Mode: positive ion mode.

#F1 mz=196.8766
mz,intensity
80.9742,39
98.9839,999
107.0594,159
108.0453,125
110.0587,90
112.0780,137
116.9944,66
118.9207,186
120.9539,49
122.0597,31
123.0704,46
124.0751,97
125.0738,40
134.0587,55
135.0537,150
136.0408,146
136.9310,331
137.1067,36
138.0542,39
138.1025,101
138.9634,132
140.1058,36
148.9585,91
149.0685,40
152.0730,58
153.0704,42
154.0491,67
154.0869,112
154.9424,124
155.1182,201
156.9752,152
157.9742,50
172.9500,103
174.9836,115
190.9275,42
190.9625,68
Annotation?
No annotation. Observed at 0.3 min.

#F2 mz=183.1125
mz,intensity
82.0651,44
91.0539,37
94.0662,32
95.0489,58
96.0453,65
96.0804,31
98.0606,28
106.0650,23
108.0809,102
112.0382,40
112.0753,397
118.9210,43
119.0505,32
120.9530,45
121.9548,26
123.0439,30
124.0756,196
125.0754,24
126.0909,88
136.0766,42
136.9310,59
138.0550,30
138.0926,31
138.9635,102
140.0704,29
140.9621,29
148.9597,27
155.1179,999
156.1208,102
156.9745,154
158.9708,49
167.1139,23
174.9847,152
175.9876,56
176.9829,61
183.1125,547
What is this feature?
Ion formula C9H15N2O2+; adduct and structure open. A better scan would help confirm this. Observed at 0.3 min.
Annotated peaks: 82.0651 C5H8N+; 95.0489 C6H7O+ (C3H8N2O lost); 96.0453 C5H6NO+ (C4H9NO lost); 108.0809 C7H10N+ (C2H5NO2 lost); 112.0753 C6H10NO+ (C3H5NO lost); 124.0756 C7H10NO+ (C2H5NO lost); 126.0909 C7H12NO+ (C2H3NO lost); 136.0766 C8H10NO+ (CH5NO lost); 155.1179 C8H15N2O+ (CO lost); 183.1125 C9H15N2O2+ precursor

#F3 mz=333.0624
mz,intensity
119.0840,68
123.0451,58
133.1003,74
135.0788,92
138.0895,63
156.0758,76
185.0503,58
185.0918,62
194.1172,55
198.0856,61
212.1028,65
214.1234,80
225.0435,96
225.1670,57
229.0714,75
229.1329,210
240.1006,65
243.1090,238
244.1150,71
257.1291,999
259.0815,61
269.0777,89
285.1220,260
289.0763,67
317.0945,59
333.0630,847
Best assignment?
Ion formula C12H14N4NaO4S+; adduct and structure open. This ion alone may not settle the call. Much of the strong signal is not assigned to this ion. Observed at 3.9 min.

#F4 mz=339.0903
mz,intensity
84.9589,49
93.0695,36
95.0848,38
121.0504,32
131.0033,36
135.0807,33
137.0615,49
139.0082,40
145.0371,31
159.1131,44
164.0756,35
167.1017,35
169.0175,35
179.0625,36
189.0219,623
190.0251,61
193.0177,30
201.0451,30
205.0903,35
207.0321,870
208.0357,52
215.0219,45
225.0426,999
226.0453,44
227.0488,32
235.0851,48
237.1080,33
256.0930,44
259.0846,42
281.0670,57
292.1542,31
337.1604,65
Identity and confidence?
Reads as siloxane background ion. Observed at 4.0 min.

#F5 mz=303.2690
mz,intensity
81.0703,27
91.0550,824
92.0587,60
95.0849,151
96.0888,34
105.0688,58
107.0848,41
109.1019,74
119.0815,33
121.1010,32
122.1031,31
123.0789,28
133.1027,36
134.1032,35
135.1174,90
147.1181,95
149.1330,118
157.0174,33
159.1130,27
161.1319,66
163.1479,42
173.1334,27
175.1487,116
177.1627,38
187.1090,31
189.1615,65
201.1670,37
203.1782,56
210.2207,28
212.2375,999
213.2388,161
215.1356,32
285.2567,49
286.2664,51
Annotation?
Fragments with one fitting formula: 161.1319 C12H17+, 149.1330 C11H17+, 135.1174 C10H15+, 109.1019 C8H13+, 95.0849 C7H11+, 91.0550 C7H7+. Commonly read as 91.0550 (benzyl or tropylium), though other structures fit. Observed at 6.2 min.

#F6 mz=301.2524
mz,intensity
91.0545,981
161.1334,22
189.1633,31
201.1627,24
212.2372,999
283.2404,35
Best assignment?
Ion formula C21H33O+; adduct and structure open. A better scan would help confirm this. Much of the strong signal is not assigned to this ion. Observed at 6.2 min.

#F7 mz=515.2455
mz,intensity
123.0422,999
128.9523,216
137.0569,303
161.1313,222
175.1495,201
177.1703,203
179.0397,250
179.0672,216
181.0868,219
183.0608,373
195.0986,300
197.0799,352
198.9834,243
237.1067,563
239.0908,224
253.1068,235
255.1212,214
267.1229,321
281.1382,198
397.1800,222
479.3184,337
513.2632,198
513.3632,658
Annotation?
Tentative composition C21H35N6O9+. The call may need more than this one scan. Observed at 7.0 min.
Annotated peaks: 177.1703 C7H21N4O+; 181.0868 C10H13O3+; 183.0608 C4H11N2O6+; 195.0986 C7H11N6O+; 198.9834 C2H3N2O9+; 239.0908 C12H15O5+; 253.1068 C13H17O5+; 281.1382 C15H21O5+

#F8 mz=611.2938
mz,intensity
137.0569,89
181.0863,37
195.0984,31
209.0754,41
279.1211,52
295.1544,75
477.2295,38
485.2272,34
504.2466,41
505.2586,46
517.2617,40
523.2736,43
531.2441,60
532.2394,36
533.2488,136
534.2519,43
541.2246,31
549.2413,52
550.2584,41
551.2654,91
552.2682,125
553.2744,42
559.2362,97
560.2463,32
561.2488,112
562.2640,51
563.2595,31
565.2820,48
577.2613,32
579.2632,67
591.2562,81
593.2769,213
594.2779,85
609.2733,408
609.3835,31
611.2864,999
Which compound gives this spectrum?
Precursor loses C6H6 to 533.2488. Observed at 7.7 min.

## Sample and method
Organism or sample type: Ceratotherium simum simum
Acquired on: maXis
Study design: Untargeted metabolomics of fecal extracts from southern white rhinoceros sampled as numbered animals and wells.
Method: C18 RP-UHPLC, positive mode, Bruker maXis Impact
Material: feces
Extract: methanol
Data set: SD Zoo - TheWilds - Maxis
